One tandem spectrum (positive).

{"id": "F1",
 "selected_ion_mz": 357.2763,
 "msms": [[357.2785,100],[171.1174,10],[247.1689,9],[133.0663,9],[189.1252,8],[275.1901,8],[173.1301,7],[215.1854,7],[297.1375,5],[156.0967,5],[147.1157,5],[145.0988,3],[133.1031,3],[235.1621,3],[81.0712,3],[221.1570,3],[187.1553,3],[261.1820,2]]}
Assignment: A weak lead: FA 22:3, C22H38O2, [M+Na]+. Observed at 0.7 min.

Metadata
Source: Homo sapiens
Treatment: peak exercise
Clinical group: scleroderma with PAH
Method: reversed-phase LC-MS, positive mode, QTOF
Material: plasma
Data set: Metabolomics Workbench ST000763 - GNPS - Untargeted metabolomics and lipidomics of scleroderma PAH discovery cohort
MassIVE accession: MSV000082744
